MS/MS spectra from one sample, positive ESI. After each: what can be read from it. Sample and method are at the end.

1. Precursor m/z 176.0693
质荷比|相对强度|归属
134.9980|3|
131.0674|11|
130.0642|100|C9H8N+ indolylmethyl (quinolinium)
113.9625|3|
103.0533|19|C8H7+ (C2H3NO2 lost)
91.0540|7|C7H7+ (C3H3NO2 lost)
84.9580|4|
ID: Likely Indole-3-acetic acid, O=C(O)Cc1c[nH]c2ccccc12 (C10H9NO2, [M+H]+). Class: Indoles and derivatives. (p = 0.70). It comes off at 4.0 min.
Ranked candidates for C10H9NO2 [M+H]+: Indole-3-acetic acid, O=C(O)Cc1c[nH]c2ccccc12: 0.70; other: 0.30

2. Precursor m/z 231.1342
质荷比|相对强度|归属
231.1329|12|C11H15N6+ precursor
139.0733|13|
127.0719|9|
124.0848|2|
106.0717|10|
105.0693|100|
105.0428|2|
103.0540|3|
85.0488|2|
79.0542|5|C6H7+ (C5H8N6 lost)
ID: [M+H]+ of C11H14N6; best candidate, uncertain: 2-N-[(2-methylphenyl)methyl]-1,3,5-triazine-2,4,6-triamine, Cc1ccccc1CNc1nc(N)nc(N)n1. Class: Benzene and substituted derivatives. (p = 0.50). It comes off at 3.7 min.
Ranked candidates for C11H14N6 [M+H]+: 2-N-[(2-methylphenyl)methyl]-1,3,5-triazine-2,4,6-triamine, Cc1ccccc1CNc1nc(N)nc(N)n1: 0.50; 2-N-[(4-methylphenyl)methyl]-1,3,5-triazine-2,4,6-triamine, Cc1ccc(CNc2nc(N)nc(N)n2)cc1: 0.04; other: 0.46

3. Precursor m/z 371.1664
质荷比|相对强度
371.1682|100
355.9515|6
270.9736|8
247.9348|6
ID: Best ion formula, uncertain: C16H28NaO8+. A better scan would help confirm this. It comes off at 4.6 min.

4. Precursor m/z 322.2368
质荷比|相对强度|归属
322.2376|100|C19H32NO3+ precursor
292.2119|1|
291.2148|9|
290.2112|48|C18H28NO2+ (CH4O lost)
263.2169|2|
262.2154|4|C17H28NO+ (C2H4O2 lost)
206.1563|1|
192.1385|4|
180.1367|1|
179.1289|8|C11H17NO+•
178.1232|2|
177.1254|1|
151.0965|1|
150.0930|1|
136.0720|2|
123.0672|4|
122.0588|4|C7H8NO+
ID: Tentatively methyl 12-(5-hydroxy-6-methyl-2-pyridinyl)dodecanoate, COC(=O)CCCCCCCCCCCc1ccc(O)c(C)n1 or a related isomer (C19H31NO3, [M+H]+). (p = 0.50). It comes off at 5.4 min.
Ranked candidates for C19H31NO3 [M+H]+: methyl 12-(5-hydroxy-6-methyl-2-pyridinyl)dodecanoate, COC(=O)CCCCCCCCCCCc1ccc(O)c(C)n1: 0.27; other: 0.73

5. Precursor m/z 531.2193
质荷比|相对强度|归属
531.2210|82|C26H36NaO10+ precursor
486.2261|3|
485.2150|14|C25H34NaO8+ (CH2O2 lost)
356.1910|19|
355.1880|100|
327.1923|3|
310.1836|9|
309.1816|28|
111.0424|2|
ID: C26H36NaO10+; most likely C26H36O10 as [M+Na]+. No structure assigned. (p = 0.90). It comes off at 6.0 min.

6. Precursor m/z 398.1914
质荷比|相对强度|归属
398.1915|100|C18H28N3O7+ precursor
355.2063|4|
354.2020|10|C17H28N3O5+ (CO2 lost)
353.1853|12|
352.1856|71|C17H26N3O5+ (CH2O2 lost)
334.1725|5|C17H24N3O4+ (CH2O2 + H2O lost)
324.1981|3|
310.2042|4|
309.1911|7|
308.1957|58|C16H26N3O3+ (C2H2O4 lost)
307.1671|3|
293.1864|3|
290.1867|11|
263.1767|11|
257.1714|3|
246.1461|3|C15H20NO2+ (C3H8N2O5 lost)
245.1679|7|
228.1599|3|
156.0757|19|C6H10N3O2+
138.0619|3|
133.0983|3|
122.0695|3|
112.0867|5|C5H10N3+
111.0734|9|
110.0708|73|C5H8N3+
109.0980|3|
93.0483|4|
83.0602|7|C4H7N2+
ID: C18H28N3O7+; most likely C18H27N3O7 as [M+H]+. No structure assigned. (p = 0.89). It comes off at 3.0 min.
Ranked candidates for C18H27N3O7 [M+H]+: O=C(CCCCCCCCC(C(=O)O)C(=O)O)NC(Cc1cnc[nH]1)C(=O)O (in silico): 0.17; other: 0.83

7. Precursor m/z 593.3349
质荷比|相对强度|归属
593.3286|33|C33H45N4O6+ precursor
591.3208|9|
470.2638|6|
469.2552|10|C28H37O6+ (C5H8N4 lost)
468.2524|17|C31H34NO3+ (C2H11N3O3 lost)
467.2386|3|
346.1855|4|
345.1795|14|C19H25N2O4+
344.1730|100|C22H22N3O+
343.1643|68|C19H23N2O4+
175.0360|4|
105.0668|4|
ID: C33H45N4O6+; most likely C33H44N4O6 as [M+H]+. No structure assigned. Class: Tetrapyrroles and derivatives. (p = 0.88). It comes off at 4.7 min.
Ranked candidates for C33H44N4O6 [M+H]+: CCC1=C(C)C(=O)NC1CC1=NC(=Cc2[nH]c(CC3NC(=O)C(CC)C3C)c(C)c2CCC(=O)O)C(CCC(=O)O)=C1C (in silico): 0.12; CCC=C(C)C(Cc1[nH]c(C=C2N=C(CC3NC(=O)C(C)=C3CC)C(C)=C2CCC(=O)O)c(CCC(=O)O)c1C)NC=O: 0.04; other: 0.84

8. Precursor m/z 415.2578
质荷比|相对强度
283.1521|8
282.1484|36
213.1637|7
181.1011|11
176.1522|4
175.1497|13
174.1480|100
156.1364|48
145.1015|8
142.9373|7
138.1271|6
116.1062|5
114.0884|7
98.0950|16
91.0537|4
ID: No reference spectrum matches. Formula: undetermined. Small ions: 145.1015 C11H13+, 138.1271 C9H16N+, 98.0950 C6H12N+. It comes off at 5.2 min.

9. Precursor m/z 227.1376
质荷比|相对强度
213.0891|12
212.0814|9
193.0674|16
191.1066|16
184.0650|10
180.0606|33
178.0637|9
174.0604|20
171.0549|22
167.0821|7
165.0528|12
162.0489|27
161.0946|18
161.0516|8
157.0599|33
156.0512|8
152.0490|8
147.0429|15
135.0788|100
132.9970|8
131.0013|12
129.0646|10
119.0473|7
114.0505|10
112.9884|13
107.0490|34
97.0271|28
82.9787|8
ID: Best ion formula, uncertain: C11H19N2O3+. A better scan would help confirm this. Much of the strong signal is not assigned to this ion. It comes off at 4.8 min.

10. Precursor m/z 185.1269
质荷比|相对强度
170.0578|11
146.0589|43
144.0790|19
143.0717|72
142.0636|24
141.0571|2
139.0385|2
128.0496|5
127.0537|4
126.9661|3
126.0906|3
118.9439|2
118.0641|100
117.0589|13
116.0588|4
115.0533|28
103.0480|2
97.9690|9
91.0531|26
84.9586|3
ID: Best ion formula, uncertain: C9H17N2O2+. Much of the strong signal is not assigned to this ion. It comes off at 1.1 min.

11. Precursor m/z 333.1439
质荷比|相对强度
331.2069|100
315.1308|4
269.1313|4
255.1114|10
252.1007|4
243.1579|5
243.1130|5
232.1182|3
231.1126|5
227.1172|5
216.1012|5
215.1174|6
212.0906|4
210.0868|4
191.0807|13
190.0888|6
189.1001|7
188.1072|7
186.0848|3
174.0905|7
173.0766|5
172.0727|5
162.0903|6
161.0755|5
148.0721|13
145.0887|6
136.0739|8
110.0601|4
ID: Reads as calcium adduct ion (CaC11H25N4O5+). (p = 0.53). It comes off at 4.4 min.

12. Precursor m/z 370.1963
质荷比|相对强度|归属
370.1968|79|C17H28N3O6+ precursor
368.2074|8|
326.1991|5|
325.1951|20|
324.1919|100|C16H26N3O4+ (CH2O2 lost)
309.1830|5|
306.1789|5|C16H24N3O3+ (CH2O2 + H2O lost)
270.9703|4|
156.0755|12|C6H10N3O2+
110.0702|40|C5H8N3+
95.0599|7|C5H7N2+
ID: C17H28N3O6+; most likely C17H27N3O6 as [M+H]+. No structure assigned. Class: Carboxylic acids and derivatives. (p = 0.87). It comes off at 3.1 min.
Ranked candidates for C17H27N3O6 [M+H]+: O=C(O)CCCCCCCCC(O)C(=O)NC(Cc1cnc[nH]1)C(=O)O (in silico): 0.09; O=C(O)CCCCCCCC(O)CC(=O)NC(Cc1cnc[nH]1)C(=O)O (in silico): 0.05; other: 0.86

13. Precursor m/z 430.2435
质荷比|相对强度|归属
430.2403|6|C21H36NO8+ precursor
242.1364|8|C12H20NO4+ (C9H16O4 lost)
217.1257|8|
216.1225|100|C10H18NO4+
176.0894|3|
160.0693|2|
159.0640|33|C7H11O4+ (*CCOC(=O)CCC(=O)OC)
123.1160|11|C9H15+
115.0382|12|C5H7O3+ (*C(=O)CCC(=O)OC)
102.0911|4|
99.0434|4|C5H7O2+
84.0805|4|
ID: Likely COC(=O)CCC(=O)OCCN1C(C)(C)CC(OC(=O)CCC(=O)OC)CC1(C)C (C21H35NO8, [M+H]+). Class: Carboxylic acids and derivatives. (p = 0.78). It comes off at 4.0 min.
Ranked candidates for C21H35NO8 [M+H]+: COC(=O)CCC(=O)OCCN1C(C)(C)CC(OC(=O)CCC(=O)OC)CC1(C)C: 0.78; other: 0.22

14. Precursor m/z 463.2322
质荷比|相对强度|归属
461.2893|8|
461.2492|6|
288.2043|13|
287.2002|62|C19H27O2+ (C6H8O6 lost)
270.1942|9|
269.1886|32|C19H25O+ (C6H10O7 lost)
251.1797|18|C19H23+
245.1481|20|
218.1271|8|
217.1205|49|C14H17O2+
205.1202|69|C13H17O2+
203.1053|9|C13H15O2+
192.1092|24|
191.1061|100|C12H15O2+
185.0943|10|C13H13O+
179.1044|7|C11H15O2+
173.0942|14|C12H13O+
165.0886|9|
163.0728|8|
161.0947|8|C11H13O+
157.0633|6|C11H9O+
149.0546|9|
145.1004|14|C11H13+
141.0208|7|
119.0838|10|C9H11+
113.0227|10|C5H5O3+
109.1006|16|C8H13+
99.0445|8|C5H7O2+
ID: Best ion formula, uncertain: C25H35O8+. (p = 0.84). It comes off at 6.4 min.

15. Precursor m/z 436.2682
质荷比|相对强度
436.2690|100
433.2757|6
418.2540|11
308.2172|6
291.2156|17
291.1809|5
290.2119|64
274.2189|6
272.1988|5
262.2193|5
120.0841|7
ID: Composition C24H38NO6+; not identified further. A better scan would help confirm this. It comes off at 4.9 min.

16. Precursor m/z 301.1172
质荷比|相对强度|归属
283.1063|11|C16H15N2O3+ (H2O lost)
255.1119|14|C15H15N2O2+ (CH2O2 lost)
242.1013|16|
241.0970|100|C14H13N2O2+ (C2H4O2 lost)
240.0858|23|
229.0946|6|C13H13N2O2+ (C3H4O2 lost)
227.1175|20|C14H15N2O+ (C2H2O3 lost)
227.0792|13|
226.0733|82|C13H10N2O2+•
225.0675|11|
214.1029|5|
213.1020|39|C13H13N2O+ (C3H4O3 lost)
213.0629|6|
212.0938|12|C13H12N2O+•
211.0857|6|C13H11N2O+ (C3H6O3 lost)
210.0908|10|C14H12NO+ (C2H5NO3 lost)
198.0825|12|
197.0814|7|
171.0959|7|
170.0911|13|
148.9346|5|
ID: C16H17N2O4+; most likely C16H16N2O4 as [M+H]+. No structure assigned. (p = 0.76). It comes off at 4.4 min.

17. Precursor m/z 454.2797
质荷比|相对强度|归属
454.2790|100|C24H40NO7+ precursor
437.2837|4|
436.2711|9|
309.2294|3|
308.2191|9|C18H30NO3+ (C6H10O4 lost)
291.2144|22|
290.2104|51|C18H28NO2+ (C6H12O5 lost)
262.2107|4|
192.1396|5|
179.1295|4|
ID: C24H40NO7+; most likely C24H39NO7 as [M+H]+. No structure assigned. (p = 0.85). It comes off at 4.6 min.

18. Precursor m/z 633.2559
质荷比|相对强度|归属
633.2540|50|C33H37N4O9+ precursor
430.1695|3|
429.1649|14|
428.1519|4|
427.1490|15|
411.1569|4|
399.1538|3|
369.1409|3|
328.1379|2|
327.1318|11|C18H19N2O4+
326.1254|5|C21H16N3O+
317.1114|4|
315.1326|2|
302.1188|3|
301.1189|8|
300.1419|18|
299.1382|100|C17H19N2O3+
287.1364|3|
286.1308|7|C19H16N3+
285.1208|5|C16H17N2O3+
283.1089|3|
273.1242|3|
271.1411|3|
271.1089|3|
255.1130|10|C15H15N2O2+
229.0959|3|
205.0956|9|C11H13N2O2+
190.0852|3|
ID: Best ion formula, uncertain: C33H37N4O9+. (p = 0.66). It comes off at 5.8 min.

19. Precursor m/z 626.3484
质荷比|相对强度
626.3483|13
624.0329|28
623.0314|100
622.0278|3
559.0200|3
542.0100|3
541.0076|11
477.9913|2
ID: Best ion formula, uncertain: C32H52NO11+. A better scan would help confirm this. Much of the strong signal is not assigned to this ion. It comes off at 4.7 min.

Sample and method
Organism or sample type: Homo sapiens
Mass spectrometer: maXis
Preparation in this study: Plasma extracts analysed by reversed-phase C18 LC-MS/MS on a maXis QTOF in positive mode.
Sample metadata: method: C18 reversed phase, positive mode, maXis QTOF; material: blood plasma
Study: ONR - Human-Plasma - QTOF
Keywords: human, plasma
